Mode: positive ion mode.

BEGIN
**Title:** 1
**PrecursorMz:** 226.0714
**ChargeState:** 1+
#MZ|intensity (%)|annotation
166.0500|100|C8H8NO3+ loss of C2H4O2
207.0654|28|
175.0392|27|
162.0076|21|
84.9599|14|
95.0492|13|C6H7O+
110.0603|12|C6H8NO+
167.0535|12|
138.0552|11|C7H8NO2+ loss of C3H4O3
122.0601|11|C7H8NO+
119.0493|10|C8H7O+
147.0443|10|C9H7O2+ loss of CH5NO3
123.0441|10|C7H7O2+
208.0701|9|
143.9971|8|
176.0422|7|
192.0420|7|
165.0421|7|
90.9768|6|
170.0811|5|C8H12NO3+ loss of C2O2
91.0543|5|C7H7+
151.0270|4|
163.9426|4|
155.0594|3|
155.0726|3|
END
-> Likely HDMBOA, COc1ccc2c(c1)OC(O)C(=O)N2OC or a close isomer (C10H11NO5, [M+H]+). Retention 2.5 min.
Ranked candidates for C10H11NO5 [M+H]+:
- HDMBOA, COc1ccc2c(c1)OC(O)C(=O)N2OC 17%
- not listed 83%

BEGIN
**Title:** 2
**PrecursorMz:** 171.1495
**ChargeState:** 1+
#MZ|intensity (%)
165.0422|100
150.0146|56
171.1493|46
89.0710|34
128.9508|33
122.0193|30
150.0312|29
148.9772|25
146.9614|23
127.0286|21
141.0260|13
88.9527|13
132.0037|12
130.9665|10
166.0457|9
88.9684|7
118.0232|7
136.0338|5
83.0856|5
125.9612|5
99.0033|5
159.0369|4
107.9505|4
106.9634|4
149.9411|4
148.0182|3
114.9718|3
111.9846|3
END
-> Best ion formula, uncertain: C9H19N2O+. The call may need more than this one scan. Some main peaks are unassigned, so the spectrum may be mixed. Retention 2.5 min.

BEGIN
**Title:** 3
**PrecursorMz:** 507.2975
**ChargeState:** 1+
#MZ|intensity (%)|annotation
507.2990|100|C29H39N4O4+ precursor
281.1174|72|C18H17O3+
107.0492|68|C7H7O+
147.0443|65|C9H7O2+
204.1021|57|C12H14NO2+
175.0759|47|C11H11O2+
86.0964|32|C5H12N+
452.2549|29|C26H34N3O4+ loss of C3H5N
221.0964|27|C16H13O+
345.1892|27|
249.0944|25|
275.1802|23|C21H23+
84.0815|17|C5H10N+
464.2638|16|
450.2467|16|
346.2552|15|C25H32N+
98.0971|13|C6H12N+
273.1628|11|C21H21+
419.2018|9|
332.2007|9|C23H26NO+
261.1631|8|C20H21+
282.1237|8|
421.2204|8|
453.2625|7|
318.2206|7|C23H28N+
478.2730|7|C28H36N3O4+ loss of CH3N
184.1466|7|
148.0484|6|
END
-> Ion C29H39N4O4+, likely [M+H]+ of C29H38N4O4; structure open. A better scan would help confirm this. Retention 2.6 min.
Ranked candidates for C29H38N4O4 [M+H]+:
- O=C1CC(c2ccc(O)cc2)N2CCCN(CCCCN(C(=O)C=Cc3ccc(O)cc3)CCCN1)C2 (in silico) 15%
- not listed 85%

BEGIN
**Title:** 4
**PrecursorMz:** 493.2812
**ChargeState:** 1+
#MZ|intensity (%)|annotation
493.2809|100|C28H37N4O4+ precursor
265.0859|37|C17H13O3+
155.1182|31|C8H15N2O+
98.0975|19|C6H12N+
251.0739|15|
147.0461|14|
229.2045|12|
119.0502|11|C8H7O+
84.0816|7|C5H10N+
112.1129|7|C7H14N+
322.1470|7|
120.0581|6|
266.0930|6|C15H12N3O2+
100.0767|5|C5H10NO+
464.2608|5|
204.1047|5|
286.2096|4|
129.1404|4|
214.1935|4|
290.2090|4|C13H28N3O4+
120.0820|4|
86.0972|4|C5H12N+
124.0875|4|C6H10N3+
166.0532|4|
90.9780|3|
83.9014|2|
END
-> Tentatively O=C1C2c3cc(ccc3OC2c2ccc(O)cc2)C2CC(O)=NCCCN1CCCCNCCCN2 or a related isomer (C28H36N4O4, [M+H]+). Likely class: 2-arylbenzofuran flavonoids. Retention 2.6 min.
Ranked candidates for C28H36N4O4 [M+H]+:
- O=C1C2c3cc(ccc3OC2c2ccc(O)cc2)C2CC(O)=NCCCN1CCCCNCCCN2 38%
- O=C1CC2NCCCNCCCCN(CCCN1)C(=O)C=Cc1ccc(O)c(c1)Oc1ccc2cc1 10%
- O=C1CC2NCCCNCCCCN(CCCN1)C(=O)C1c3c(cccc32)OC1c1ccc(O)cc1 5%
- not listed 47%

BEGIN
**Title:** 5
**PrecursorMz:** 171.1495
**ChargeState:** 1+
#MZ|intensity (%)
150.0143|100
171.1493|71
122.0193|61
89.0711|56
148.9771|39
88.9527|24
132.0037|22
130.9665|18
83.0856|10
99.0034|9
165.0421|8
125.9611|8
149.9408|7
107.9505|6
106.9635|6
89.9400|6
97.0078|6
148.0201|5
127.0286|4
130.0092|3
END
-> Best ion formula, uncertain: C9H19N2O+. The call may need more than this one scan. Some main peaks are unassigned, so the spectrum may be mixed. Retention 2.6 min.

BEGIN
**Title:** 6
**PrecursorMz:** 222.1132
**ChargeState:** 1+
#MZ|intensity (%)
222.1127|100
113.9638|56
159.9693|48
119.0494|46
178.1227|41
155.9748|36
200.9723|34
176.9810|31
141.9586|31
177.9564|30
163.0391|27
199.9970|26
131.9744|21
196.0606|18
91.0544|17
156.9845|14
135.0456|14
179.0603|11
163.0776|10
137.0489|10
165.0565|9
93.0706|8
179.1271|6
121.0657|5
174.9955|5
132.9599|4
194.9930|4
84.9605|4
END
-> Best ion formula, uncertain: C12H16NO3+. Some main peaks are unassigned, so the spectrum may be mixed. Retention 2.6 min.

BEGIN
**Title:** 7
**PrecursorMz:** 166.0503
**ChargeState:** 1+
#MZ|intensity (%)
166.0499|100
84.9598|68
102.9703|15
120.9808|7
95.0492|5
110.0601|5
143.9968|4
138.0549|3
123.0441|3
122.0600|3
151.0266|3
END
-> Composition C8H8NO3+; not identified further. May be an in-source fragment. Retention 2.7 min.

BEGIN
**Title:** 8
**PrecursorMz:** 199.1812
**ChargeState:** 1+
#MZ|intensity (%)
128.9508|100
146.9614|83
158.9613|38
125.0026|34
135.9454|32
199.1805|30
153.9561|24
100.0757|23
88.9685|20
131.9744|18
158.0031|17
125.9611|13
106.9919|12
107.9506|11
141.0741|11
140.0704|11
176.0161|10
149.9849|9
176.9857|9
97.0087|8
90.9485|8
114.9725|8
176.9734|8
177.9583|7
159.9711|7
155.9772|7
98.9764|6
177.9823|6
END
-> Best ion formula, uncertain: C11H23N2O+. The call may need more than this one scan. Some main peaks are unassigned, so the spectrum may be mixed. Retention 2.7 min.

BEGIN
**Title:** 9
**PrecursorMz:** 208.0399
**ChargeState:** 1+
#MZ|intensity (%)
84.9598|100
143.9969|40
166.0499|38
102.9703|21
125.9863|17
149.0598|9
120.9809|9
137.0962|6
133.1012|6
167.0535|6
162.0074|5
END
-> Probably not a sample metabolite as such: calcium adduct ion, CaC7H10N3O2+. A better scan would help confirm this. Retention 2.7 min.

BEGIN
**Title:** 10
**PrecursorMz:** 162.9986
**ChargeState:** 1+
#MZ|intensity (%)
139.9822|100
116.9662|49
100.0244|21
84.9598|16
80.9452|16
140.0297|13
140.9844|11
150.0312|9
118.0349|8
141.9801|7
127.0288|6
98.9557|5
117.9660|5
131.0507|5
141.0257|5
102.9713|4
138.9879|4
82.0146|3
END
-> Likely inorganic or metal-containing ion. Retention 2.7 min.

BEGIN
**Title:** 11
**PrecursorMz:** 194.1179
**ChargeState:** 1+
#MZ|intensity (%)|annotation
194.1177|100|C11H16NO2+ precursor
135.0441|54|C8H7O2+ loss of C3H9N
178.0500|26|
150.0551|19|C8H8NO2+ loss of C3H8
166.0500|18|
113.9638|11|
110.0602|8|C6H8NO+ loss of C5H8O
136.0475|6|
131.9744|5|
95.0492|5|C6H7O+ loss of C5H9NO
107.0491|4|C7H7O+ loss of C4H9NO
154.1228|4|
137.0473|3|
122.0603|2|C7H8NO+ loss of C4H8O
140.0706|2|C7H10NO2+ loss of C4H6
177.0548|2|
149.0474|2|
123.0443|2|
138.0548|2|
167.0534|2|
145.0287|2|
161.0599|2|
END
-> Ion C11H16NO2+, likely [M+H]+ of C11H15NO2; structure open. Retention 2.7 min.

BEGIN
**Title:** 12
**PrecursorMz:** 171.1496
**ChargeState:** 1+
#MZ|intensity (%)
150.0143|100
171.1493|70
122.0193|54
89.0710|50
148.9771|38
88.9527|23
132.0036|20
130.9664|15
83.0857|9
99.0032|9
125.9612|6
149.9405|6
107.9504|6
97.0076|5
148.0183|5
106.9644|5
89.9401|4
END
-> Best ion formula, uncertain: C9H19N2O+. The call may need more than this one scan. Some main peaks are unassigned, so the spectrum may be mixed. Retention 2.7 min.

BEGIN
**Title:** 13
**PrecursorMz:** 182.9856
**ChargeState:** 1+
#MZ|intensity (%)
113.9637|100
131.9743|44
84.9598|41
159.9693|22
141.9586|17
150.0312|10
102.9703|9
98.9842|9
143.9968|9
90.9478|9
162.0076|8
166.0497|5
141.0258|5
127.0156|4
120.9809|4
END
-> Likely inorganic or metal-containing ion. Retention 2.7 min.

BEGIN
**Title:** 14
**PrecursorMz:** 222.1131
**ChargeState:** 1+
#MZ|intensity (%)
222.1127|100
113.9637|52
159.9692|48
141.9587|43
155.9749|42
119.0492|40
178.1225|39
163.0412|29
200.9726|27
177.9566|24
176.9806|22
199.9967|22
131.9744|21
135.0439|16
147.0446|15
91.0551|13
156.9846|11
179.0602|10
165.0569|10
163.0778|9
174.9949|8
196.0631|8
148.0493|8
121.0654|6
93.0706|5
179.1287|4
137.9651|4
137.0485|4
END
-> Composition C12H16NO3+; not identified further. A better scan would help confirm this. Some main peaks are unassigned, so the spectrum may be mixed. Retention 2.7 min.

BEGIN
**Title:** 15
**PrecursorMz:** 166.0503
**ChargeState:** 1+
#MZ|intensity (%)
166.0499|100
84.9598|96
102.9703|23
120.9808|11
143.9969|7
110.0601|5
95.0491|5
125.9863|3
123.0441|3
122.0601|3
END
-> Probably not a sample metabolite as such: calcium adduct ion, CaC2H12N3O3+. Retention 2.8 min.

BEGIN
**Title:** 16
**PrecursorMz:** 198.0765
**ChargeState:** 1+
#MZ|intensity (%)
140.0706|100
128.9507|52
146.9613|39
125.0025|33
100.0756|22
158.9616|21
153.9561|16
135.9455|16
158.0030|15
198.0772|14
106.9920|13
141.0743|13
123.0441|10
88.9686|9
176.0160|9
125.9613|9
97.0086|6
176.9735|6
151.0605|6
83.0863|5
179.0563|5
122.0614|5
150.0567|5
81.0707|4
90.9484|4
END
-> Best ion formula, uncertain: C9H12NO4+. The call may need more than this one scan. Some main peaks are unassigned, so the spectrum may be mixed. Retention 2.8 min.

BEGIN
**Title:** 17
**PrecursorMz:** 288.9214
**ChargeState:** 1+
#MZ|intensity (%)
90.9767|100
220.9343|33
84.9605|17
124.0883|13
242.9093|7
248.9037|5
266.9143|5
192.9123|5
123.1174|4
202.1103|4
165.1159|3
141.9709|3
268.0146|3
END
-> Likely inorganic or metal-containing ion. Retention 2.8 min.

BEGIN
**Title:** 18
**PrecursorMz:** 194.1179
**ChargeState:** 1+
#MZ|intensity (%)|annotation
194.1176|100|C11H16NO2+ precursor
135.0441|58|C8H7O2+ loss of C3H9N
178.0499|28|
150.0550|20|C8H8NO2+ loss of C3H8
113.9637|14|
166.0499|11|
110.0601|6|C6H8NO+ loss of C5H8O
136.0475|6|
131.9742|6|
107.0490|4|C7H7O+ loss of C4H9NO
137.0472|3|
95.0492|3|C6H7O+ loss of C5H9NO
177.0545|3|
122.0600|3|C7H8NO+ loss of C4H8O
149.9615|2|
135.1165|2|
140.0706|2|
93.0699|2|
139.0629|2|
END
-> Ion C11H16NO2+, likely [M+H]+ of C11H15NO2; structure open. Retention 2.8 min.

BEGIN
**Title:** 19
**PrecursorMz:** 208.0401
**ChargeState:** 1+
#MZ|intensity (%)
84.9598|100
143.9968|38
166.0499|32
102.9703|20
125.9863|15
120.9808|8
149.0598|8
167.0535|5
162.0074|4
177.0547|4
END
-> Probably not a sample metabolite as such: calcium adduct ion, CaC7H10N3O2+. A better scan would help confirm this. Retention 2.8 min.

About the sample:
Species: Zea mays
Instrument: Q-Exactive
Preparation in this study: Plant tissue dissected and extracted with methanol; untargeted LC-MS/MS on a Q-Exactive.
Material: corn plant tissue
Treatment: untreated control
Extract: methanol
Title: Corn-Bacillus Interaction V
